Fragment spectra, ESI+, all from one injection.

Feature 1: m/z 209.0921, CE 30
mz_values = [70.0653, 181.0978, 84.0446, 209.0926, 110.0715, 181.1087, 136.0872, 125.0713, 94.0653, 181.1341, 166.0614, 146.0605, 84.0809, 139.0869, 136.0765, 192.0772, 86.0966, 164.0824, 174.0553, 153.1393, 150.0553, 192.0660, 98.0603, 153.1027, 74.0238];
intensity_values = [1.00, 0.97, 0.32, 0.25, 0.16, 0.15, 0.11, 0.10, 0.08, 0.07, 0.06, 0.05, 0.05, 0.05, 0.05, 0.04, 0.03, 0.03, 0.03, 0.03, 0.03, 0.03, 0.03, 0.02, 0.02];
assignment = ["C4H8N+ (loss of C6H5NO3)", "C9H13N2O2+ (loss of CO)", "C4H6NO+ (loss of C6H7NO2)", "C10H13N2O3+ (precursor)", "", "", "", "C6H9N2O+ (loss of C4H4O2)", "C6H8N+ (loss of C4H5NO3)", "", "", "C9H8NO+ (loss of CH5NO2)", "C5H10N+ (loss of C5H3NO3)", "C7H11N2O+ (loss of C3H2O2)", "C8H10NO+ (loss of C2H3NO2)", "", "", "", "", "", "", "", "", "", ""]
Annotation: Tentatively Kynurenine, Nc1ccccc1C(=O)CC(N)C(=O)O (C10H12N2O3, [M+H]+). (p = 0.62).
Chance of each structure: 0.62 Kynurenine, Nc1ccccc1C(=O)CC(N)C(=O)O as [M+H]+; 0.05 Cyclo(Pro-Glu), O=C(O)CCC1NC(=O)C2CCCN2C1=O as [M+H-H2O]+; 0.33 something else

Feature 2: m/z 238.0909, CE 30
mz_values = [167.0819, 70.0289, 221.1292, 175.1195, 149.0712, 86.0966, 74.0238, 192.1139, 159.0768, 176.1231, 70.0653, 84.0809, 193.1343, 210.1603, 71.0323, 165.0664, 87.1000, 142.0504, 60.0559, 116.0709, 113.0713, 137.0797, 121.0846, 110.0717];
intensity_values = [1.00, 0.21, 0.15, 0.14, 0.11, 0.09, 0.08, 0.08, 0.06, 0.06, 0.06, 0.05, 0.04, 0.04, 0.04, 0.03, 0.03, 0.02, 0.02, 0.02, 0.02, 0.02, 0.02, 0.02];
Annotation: Small ions: 159.0768 C6H11N2O3+, 86.0966 C5H12N+, 74.0238 C2H4NO2+, 70.0653 C4H8N+, 70.0289 C3H4NO+.

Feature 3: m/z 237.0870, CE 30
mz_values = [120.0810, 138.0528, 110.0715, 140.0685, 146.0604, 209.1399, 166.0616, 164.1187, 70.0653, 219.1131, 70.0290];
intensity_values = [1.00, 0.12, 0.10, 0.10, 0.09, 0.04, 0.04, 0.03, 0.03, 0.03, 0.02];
assignment = ["C8H10N+ (loss of C3H3NO4)", "", "", "", "C9H8NO+ (loss of C2H5NO3)", "", "", "", "", "", ""]
Annotation: Ion formula probably C11H13N2O4+. (p = 0.62).

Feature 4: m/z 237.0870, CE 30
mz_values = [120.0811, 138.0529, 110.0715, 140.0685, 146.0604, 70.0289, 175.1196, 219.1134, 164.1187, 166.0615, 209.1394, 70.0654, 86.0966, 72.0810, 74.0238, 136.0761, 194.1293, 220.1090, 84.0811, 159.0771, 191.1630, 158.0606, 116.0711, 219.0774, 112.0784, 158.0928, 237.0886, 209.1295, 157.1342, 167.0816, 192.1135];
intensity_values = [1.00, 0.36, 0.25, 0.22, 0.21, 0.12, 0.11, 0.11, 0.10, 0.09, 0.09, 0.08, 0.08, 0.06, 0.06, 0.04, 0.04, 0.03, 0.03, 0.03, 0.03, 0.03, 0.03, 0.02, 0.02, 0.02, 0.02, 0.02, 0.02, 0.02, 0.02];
assignment = ["C8H10N+ (loss of C3H3NO4)", "", "", "", "C9H8NO+ (loss of C2H5NO3)", "C3H4NO+ (loss of C8H9NO3)", "", "", "", "", "", "C4H8N+ (loss of C7H5NO4)", "", "", "C2H4NO2+ (loss of C9H9NO2)", "C8H10NO+ (loss of C3H3NO3)", "", "", "", "", "", "", "", "", "", "", "C11H13N2O4+ (precursor)", "", "", "", ""]
Annotation: Ion formula probably C11H13N2O4+. (p = 0.62).

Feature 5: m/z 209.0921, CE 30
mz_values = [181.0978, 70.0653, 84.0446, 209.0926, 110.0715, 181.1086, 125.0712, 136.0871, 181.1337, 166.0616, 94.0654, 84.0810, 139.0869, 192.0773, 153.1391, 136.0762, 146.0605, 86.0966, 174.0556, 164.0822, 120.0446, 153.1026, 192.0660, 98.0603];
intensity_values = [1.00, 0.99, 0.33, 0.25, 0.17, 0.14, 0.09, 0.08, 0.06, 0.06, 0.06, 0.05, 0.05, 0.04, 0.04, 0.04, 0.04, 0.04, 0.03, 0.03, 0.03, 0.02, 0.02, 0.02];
assignment = ["C9H13N2O2+ (loss of CO)", "C4H8N+ (loss of C6H5NO3)", "C4H6NO+ (loss of C6H7NO2)", "C10H13N2O3+ (precursor)", "", "", "C6H9N2O+ (loss of C4H4O2)", "", "", "", "C6H8N+ (loss of C4H5NO3)", "C5H10N+ (loss of C5H3NO3)", "C7H11N2O+ (loss of C3H2O2)", "", "", "C8H10NO+ (loss of C2H3NO2)", "C9H8NO+ (loss of CH5NO2)", "", "", "", "", "", "", ""]
Annotation: Tentatively Kynurenine, Nc1ccccc1C(=O)CC(N)C(=O)O (C10H12N2O3, [M+H]+). (p = 0.62).
Chance of each structure: 0.62 Kynurenine, Nc1ccccc1C(=O)CC(N)C(=O)O as [M+H]+; 0.05 Cyclo(Pro-Glu), O=C(O)CCC1NC(=O)C2CCCN2C1=O as [M+H-H2O]+; 0.33 something else

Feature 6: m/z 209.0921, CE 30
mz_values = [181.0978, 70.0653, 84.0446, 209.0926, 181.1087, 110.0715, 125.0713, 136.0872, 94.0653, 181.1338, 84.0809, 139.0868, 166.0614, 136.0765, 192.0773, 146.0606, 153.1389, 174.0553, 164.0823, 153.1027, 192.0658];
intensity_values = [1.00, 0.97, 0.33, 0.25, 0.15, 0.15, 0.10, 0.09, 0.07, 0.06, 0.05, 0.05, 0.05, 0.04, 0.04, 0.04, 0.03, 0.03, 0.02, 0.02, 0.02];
assignment = ["C9H13N2O2+ (loss of CO)", "C4H8N+ (loss of C6H5NO3)", "C4H6NO+ (loss of C6H7NO2)", "C10H13N2O3+ (precursor)", "", "", "C6H9N2O+ (loss of C4H4O2)", "", "C6H8N+ (loss of C4H5NO3)", "", "C5H10N+ (loss of C5H3NO3)", "C7H11N2O+ (loss of C3H2O2)", "", "C8H10NO+ (loss of C2H3NO2)", "", "", "", "", "", "", ""]
Annotation: Tentatively Kynurenine, Nc1ccccc1C(=O)CC(N)C(=O)O (C10H12N2O3, [M+H]+). (p = 0.62).
Chance of each structure: 0.62 Kynurenine, Nc1ccccc1C(=O)CC(N)C(=O)O as [M+H]+; 0.05 Cyclo(Pro-Glu), O=C(O)CCC1NC(=O)C2CCCN2C1=O as [M+H-H2O]+; 0.33 something else

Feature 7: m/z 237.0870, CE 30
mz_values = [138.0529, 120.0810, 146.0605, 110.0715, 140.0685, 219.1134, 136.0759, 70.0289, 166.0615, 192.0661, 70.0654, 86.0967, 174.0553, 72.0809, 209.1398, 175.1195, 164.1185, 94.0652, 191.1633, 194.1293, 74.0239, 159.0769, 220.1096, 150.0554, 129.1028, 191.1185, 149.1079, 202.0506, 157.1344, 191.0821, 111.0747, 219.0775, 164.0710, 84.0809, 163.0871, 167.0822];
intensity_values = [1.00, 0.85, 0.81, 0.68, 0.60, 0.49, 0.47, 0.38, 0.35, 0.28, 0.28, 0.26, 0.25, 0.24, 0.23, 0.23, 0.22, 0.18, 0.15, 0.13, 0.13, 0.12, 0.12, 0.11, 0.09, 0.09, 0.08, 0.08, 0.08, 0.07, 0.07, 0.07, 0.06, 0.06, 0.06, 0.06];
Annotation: Composition C11H13N2O4+; not identified further. A better scan would help confirm this.

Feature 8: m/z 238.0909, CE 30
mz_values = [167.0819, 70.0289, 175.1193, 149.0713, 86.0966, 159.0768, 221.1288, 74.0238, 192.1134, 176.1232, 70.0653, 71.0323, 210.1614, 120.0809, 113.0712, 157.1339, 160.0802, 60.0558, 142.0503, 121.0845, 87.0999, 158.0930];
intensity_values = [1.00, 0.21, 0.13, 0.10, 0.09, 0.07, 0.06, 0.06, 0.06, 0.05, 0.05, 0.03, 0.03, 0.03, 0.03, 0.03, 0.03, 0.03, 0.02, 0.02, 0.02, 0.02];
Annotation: Small ions: 159.0768 C6H11N2O3+, 86.0966 C5H12N+, 74.0238 C2H4NO2+, 70.0289 C3H4NO+.

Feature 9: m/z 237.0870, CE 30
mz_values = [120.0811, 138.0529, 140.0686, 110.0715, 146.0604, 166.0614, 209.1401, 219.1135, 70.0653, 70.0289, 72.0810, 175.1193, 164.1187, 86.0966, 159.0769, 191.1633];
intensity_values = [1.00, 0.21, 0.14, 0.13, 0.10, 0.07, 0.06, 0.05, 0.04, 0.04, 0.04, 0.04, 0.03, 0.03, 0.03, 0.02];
assignment = ["C8H10N+ (loss of C3H3NO4)", "", "", "", "C9H8NO+ (loss of C2H5NO3)", "", "", "", "C4H8N+ (loss of C7H5NO4)", "C3H4NO+ (loss of C8H9NO3)", "", "", "", "", "", ""]
Annotation: Ion formula probably C11H13N2O4+. (p = 0.62).

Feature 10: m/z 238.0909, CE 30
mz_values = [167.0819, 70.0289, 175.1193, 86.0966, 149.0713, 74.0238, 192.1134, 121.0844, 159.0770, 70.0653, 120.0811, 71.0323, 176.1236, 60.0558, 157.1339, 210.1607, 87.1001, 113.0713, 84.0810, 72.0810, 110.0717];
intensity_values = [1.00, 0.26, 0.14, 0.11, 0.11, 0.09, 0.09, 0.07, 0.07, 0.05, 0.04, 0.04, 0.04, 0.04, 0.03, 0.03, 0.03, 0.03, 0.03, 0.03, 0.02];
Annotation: Small ions: 159.0770 C6H11N2O3+, 86.0966 C5H12N+, 74.0238 C2H4NO2+, 70.0653 C4H8N+, 70.0289 C3H4NO+.

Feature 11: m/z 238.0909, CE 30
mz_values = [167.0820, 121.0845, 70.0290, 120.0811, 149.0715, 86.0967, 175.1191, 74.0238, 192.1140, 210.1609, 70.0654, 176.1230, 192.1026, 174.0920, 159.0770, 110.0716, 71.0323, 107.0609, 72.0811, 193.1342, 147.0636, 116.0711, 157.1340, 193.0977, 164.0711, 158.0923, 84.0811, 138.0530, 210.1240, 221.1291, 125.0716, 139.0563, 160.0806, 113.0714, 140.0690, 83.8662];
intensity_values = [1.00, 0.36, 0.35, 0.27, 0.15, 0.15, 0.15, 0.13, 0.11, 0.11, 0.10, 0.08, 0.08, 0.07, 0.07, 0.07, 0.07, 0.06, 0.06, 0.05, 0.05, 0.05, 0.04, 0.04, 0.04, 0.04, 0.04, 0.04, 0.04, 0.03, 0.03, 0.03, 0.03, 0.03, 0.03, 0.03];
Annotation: Small ions: 159.0770 C6H11N2O3+, 120.0811 C8H10N+, 110.0716 C5H8N3+, 86.0967 C5H12N+, 74.0238 C2H4NO2+, 72.0811 C4H10N+, 70.0654 C4H8N+, 70.0290 C3H4NO+. Commonly read as 120.0811 (phenylalanine immonium), though other structures fit.

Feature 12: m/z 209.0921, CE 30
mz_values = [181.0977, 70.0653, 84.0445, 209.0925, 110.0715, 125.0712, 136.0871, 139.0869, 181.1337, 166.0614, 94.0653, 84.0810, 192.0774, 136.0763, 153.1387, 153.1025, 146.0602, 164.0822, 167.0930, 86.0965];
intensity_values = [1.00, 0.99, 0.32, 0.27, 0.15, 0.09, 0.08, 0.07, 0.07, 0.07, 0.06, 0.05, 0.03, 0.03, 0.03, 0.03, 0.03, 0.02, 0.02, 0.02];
assignment = ["C9H13N2O2+ (loss of CO)", "C4H8N+ (loss of C6H5NO3)", "C4H6NO+ (loss of C6H7NO2)", "C10H13N2O3+ (precursor)", "", "C6H9N2O+ (loss of C4H4O2)", "", "C7H11N2O+ (loss of C3H2O2)", "", "", "C6H8N+ (loss of C4H5NO3)", "C5H10N+ (loss of C5H3NO3)", "", "", "", "", "", "", "", ""]
Annotation: Ion formula probably C10H13N2O3+. (p = 0.73).
Chance of each structure for C10H14N2O4 [M+H-H2O]+: 0.12 Cyclo(Pro-Glu), O=C(O)CCC1NC(=O)C2CCCN2C1=O; 0.05 PyroGlu-Pro, O=C1CCC(C(=O)N2CCCC2C(=O)O)N1; 0.83 something else

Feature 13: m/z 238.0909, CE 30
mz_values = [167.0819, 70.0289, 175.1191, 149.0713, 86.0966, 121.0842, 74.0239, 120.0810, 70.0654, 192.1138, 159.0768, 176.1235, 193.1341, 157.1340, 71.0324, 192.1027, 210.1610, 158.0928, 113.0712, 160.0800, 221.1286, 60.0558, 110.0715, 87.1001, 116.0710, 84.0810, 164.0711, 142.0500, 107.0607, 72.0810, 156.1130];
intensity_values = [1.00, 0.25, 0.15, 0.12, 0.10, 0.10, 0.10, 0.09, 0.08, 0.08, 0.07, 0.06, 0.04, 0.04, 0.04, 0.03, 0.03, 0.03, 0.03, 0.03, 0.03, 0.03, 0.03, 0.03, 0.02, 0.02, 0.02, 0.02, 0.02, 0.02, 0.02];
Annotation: Small ions: 159.0768 C6H11N2O3+, 120.0810 C8H10N+, 86.0966 C5H12N+, 74.0239 C2H4NO2+, 70.0654 C4H8N+, 70.0289 C3H4NO+.

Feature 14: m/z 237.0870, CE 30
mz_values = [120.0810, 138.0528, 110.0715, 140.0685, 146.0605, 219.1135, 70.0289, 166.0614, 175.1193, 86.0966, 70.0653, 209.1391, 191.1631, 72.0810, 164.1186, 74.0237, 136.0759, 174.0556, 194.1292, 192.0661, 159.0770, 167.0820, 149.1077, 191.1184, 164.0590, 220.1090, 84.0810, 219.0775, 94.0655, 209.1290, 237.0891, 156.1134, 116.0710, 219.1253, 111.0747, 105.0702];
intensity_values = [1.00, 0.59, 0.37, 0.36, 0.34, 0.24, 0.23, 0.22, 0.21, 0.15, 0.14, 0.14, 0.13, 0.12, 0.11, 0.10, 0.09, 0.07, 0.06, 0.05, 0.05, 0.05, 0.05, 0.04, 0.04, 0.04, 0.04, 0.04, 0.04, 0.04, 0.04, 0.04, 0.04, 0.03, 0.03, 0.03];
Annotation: C11H13N2O4+; most likely C11H12N2O4 as [M+H]+. No structure assigned.

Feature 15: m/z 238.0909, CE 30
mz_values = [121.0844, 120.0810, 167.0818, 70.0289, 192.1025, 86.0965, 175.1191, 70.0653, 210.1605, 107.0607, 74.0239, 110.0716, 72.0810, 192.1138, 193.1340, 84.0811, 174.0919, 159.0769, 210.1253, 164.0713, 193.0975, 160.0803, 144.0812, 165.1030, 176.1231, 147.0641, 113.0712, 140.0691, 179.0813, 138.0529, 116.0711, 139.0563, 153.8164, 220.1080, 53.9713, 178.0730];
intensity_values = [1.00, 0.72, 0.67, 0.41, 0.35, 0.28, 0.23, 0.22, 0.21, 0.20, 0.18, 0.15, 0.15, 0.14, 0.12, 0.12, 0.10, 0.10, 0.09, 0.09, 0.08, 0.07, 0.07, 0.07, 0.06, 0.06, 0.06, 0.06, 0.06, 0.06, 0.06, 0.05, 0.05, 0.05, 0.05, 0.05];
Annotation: Small ions: 165.1030 C9H13N2O+, 159.0769 C6H11N2O3+, 144.0812 C10H10N+, 120.0810 C8H10N+, 116.0711 C5H10NO2+, 113.0712 C5H9N2O+, 110.0716 C5H8N3+, 86.0965 C5H12N+, 84.0811 C5H10N+, 74.0239 C2H4NO2+, 72.0810 C4H10N+, 70.0653 C4H8N+, 70.0289 C3H4NO+. Commonly read as 120.0810 (phenylalanine immonium), 86.0965 (leucine or isoleucine immonium), 70.0653 (proline immonium), though other structures fit.

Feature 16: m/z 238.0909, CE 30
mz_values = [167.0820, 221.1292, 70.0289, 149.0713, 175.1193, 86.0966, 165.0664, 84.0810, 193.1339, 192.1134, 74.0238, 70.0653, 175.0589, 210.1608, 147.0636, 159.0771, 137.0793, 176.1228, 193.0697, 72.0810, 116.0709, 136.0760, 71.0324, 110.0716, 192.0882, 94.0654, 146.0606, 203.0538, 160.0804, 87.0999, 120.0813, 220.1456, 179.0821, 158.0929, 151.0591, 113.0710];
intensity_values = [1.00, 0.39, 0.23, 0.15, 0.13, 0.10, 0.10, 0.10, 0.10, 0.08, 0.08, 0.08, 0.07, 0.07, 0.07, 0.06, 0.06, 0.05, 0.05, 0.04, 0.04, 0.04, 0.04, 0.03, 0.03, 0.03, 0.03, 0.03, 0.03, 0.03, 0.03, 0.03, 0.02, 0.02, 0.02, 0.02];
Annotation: Small ions: 159.0771 C6H11N2O3+, 86.0966 C5H12N+, 84.0810 C5H10N+, 74.0238 C2H4NO2+, 70.0653 C4H8N+, 70.0289 C3H4NO+.

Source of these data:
Organism: Bacteroides uniformis
Acquired on: Thermo Orbitrap Exploris 480
Preparation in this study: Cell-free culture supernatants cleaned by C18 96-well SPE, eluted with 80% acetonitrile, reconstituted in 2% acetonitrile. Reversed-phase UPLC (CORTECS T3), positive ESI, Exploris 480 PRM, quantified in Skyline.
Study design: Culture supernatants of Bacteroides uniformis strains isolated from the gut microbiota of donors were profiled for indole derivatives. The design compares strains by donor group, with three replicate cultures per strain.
Sample metadata: material: culture supernatant; medium: tryptic soy broth; strain: strain E3; condition: Control
Study: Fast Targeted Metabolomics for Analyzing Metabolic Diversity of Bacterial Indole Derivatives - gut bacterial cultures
